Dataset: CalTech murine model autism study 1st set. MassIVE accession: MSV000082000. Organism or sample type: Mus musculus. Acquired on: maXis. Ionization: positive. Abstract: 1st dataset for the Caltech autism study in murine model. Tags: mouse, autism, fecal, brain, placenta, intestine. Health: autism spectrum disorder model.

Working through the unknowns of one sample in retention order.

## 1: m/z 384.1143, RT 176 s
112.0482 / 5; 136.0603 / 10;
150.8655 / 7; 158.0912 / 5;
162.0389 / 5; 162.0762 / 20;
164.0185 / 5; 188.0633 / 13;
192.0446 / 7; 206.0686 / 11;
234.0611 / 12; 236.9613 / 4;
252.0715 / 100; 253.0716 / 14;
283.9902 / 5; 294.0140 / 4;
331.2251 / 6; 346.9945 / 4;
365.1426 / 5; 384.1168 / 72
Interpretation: Precursor loses C5H8O4 to 252.0715. Formula: undetermined. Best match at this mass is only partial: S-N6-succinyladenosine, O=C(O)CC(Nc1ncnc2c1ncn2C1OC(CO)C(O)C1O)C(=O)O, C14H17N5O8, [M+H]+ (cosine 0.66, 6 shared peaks).

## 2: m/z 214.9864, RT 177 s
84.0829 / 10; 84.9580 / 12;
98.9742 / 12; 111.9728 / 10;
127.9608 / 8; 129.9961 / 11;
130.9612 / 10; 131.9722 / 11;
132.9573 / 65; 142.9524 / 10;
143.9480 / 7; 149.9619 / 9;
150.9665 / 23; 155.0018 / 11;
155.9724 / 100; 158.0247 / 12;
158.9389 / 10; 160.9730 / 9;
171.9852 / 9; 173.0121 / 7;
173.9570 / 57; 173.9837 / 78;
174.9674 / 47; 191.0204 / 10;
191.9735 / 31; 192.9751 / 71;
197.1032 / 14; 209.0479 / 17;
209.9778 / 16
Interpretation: Reads as inorganic or metal-containing ion. (p = 0.80)

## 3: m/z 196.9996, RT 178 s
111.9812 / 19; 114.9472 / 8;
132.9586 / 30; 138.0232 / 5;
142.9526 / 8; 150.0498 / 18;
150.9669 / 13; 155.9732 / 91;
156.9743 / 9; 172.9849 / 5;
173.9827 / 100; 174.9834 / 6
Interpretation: Reads as inorganic or metal-containing ion. (p = 0.80)

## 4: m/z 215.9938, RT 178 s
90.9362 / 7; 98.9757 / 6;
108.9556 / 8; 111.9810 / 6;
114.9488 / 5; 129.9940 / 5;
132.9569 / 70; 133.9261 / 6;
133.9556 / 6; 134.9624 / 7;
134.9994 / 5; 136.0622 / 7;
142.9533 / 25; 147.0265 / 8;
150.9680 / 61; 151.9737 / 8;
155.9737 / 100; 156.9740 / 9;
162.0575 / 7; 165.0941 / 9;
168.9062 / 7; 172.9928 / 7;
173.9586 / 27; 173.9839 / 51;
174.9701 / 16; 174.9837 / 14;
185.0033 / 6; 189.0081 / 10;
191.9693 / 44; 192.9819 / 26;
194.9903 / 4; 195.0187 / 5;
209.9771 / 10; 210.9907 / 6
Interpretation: Reads as inorganic or metal-containing ion. (p = 0.80)

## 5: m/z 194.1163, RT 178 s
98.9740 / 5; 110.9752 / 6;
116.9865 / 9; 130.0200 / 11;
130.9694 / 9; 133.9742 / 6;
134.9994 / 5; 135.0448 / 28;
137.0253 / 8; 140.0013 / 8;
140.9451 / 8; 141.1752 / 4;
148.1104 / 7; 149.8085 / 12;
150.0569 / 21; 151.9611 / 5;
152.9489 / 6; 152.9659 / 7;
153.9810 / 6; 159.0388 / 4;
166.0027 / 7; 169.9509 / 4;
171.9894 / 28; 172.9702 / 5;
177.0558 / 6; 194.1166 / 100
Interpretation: Precursor loses CH2O2 to 148.1104. Ion formula probably C11H16NO2+.

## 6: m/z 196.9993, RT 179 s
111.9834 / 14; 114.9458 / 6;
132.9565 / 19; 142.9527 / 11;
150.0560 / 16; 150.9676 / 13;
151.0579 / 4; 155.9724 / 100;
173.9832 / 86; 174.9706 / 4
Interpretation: Reads as inorganic or metal-containing ion. (p = 0.80)

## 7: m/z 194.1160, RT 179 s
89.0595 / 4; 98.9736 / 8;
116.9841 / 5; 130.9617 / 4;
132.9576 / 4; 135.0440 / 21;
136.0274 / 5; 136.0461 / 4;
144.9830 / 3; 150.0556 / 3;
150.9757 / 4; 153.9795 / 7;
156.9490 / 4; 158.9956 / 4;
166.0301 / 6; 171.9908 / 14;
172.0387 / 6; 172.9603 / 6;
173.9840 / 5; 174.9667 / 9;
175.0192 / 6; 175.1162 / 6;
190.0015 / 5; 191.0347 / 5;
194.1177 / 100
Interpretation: Ion formula probably C11H16NO2+. This scan alone may not settle the call.

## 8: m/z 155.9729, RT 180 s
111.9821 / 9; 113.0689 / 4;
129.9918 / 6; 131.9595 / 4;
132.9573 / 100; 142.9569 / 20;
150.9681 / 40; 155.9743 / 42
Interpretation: Reads as inorganic or metal-containing ion. (p = 0.80)

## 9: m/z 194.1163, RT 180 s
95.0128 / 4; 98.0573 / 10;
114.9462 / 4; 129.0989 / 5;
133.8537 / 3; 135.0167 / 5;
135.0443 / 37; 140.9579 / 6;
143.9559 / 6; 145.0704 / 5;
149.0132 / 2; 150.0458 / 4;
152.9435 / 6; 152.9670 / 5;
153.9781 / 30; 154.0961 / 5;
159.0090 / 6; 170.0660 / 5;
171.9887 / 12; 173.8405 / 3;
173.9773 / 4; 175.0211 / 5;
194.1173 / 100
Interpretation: Ion formula probably C11H16NO2+. This scan alone may not settle the call.

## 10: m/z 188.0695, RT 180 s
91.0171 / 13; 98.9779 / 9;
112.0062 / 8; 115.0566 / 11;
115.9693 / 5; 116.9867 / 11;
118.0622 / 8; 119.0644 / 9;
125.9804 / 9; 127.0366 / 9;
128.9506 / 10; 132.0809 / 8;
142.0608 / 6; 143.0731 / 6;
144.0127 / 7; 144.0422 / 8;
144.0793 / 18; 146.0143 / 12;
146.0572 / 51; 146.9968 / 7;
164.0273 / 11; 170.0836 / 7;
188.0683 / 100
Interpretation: Precursor loses CO2 to 144.0793. Composition C11H10NO2+; not identified further.

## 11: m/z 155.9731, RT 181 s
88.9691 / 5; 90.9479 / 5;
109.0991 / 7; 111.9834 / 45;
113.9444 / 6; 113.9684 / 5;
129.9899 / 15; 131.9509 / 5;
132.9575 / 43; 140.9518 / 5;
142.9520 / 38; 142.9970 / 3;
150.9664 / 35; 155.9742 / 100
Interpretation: Reads as inorganic or metal-containing ion. (p = 0.80)

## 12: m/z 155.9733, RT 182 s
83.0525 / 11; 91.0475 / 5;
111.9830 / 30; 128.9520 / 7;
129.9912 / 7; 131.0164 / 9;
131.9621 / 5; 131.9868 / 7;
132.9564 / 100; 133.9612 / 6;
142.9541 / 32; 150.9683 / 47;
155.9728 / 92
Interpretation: Reads as inorganic or metal-containing ion. (p = 0.80)

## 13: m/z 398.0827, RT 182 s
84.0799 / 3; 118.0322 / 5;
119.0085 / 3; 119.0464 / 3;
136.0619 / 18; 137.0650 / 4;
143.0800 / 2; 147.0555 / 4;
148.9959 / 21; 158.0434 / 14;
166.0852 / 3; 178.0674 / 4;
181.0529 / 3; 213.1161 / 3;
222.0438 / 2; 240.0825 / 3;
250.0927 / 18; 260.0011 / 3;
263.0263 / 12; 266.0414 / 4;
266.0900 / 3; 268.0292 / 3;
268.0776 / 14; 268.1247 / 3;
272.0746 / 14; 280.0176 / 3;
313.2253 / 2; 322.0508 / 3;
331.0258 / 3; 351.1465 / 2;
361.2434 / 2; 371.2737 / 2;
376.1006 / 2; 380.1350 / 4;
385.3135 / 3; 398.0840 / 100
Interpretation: Precursor loses C5H8O4 to 266.0414. C12H18N5NaO7P+; most likely C12H18N5O7P as [M+Na]+. No structure assigned. (p = 0.89).
Possible structures for C12H18N5O7P [M+Na]+ (probability): 45% COP(=O)(OC)OCC1OC(n2cnc3c(N)ncnc32)C(O)C1O | 21% CCOP(=O)(O)OCC1OC(n2cnc3c(N)ncnc32)C(O)C1O | 34% something else

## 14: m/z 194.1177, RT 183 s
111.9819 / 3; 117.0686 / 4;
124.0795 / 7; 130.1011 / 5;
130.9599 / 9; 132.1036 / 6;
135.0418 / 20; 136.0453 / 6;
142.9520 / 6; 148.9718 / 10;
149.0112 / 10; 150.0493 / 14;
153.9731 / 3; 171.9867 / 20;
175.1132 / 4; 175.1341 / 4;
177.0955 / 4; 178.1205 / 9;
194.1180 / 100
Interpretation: Precursor loses CH2O2 + H2O to 130.1011. By mass alone: 117.0686 C9H9+. Formula: undetermined. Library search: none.

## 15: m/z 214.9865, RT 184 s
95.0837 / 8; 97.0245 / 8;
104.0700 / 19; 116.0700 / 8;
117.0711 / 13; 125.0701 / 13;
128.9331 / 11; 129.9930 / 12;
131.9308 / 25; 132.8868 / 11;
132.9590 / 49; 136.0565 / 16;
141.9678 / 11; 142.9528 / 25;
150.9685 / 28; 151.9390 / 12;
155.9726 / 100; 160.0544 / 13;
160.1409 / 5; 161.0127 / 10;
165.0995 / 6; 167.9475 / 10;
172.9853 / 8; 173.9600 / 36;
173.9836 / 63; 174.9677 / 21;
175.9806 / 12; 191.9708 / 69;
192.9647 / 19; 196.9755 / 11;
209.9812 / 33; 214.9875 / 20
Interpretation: Reads as inorganic or metal-containing ion. (p = 0.80)

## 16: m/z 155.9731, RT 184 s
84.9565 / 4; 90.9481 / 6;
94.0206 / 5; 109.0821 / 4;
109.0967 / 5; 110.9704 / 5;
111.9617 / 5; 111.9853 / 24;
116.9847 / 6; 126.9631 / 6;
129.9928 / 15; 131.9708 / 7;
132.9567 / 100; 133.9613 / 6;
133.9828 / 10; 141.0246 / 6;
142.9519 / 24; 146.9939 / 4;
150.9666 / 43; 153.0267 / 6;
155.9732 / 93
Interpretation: Reads as inorganic or metal-containing ion. (p = 0.80)
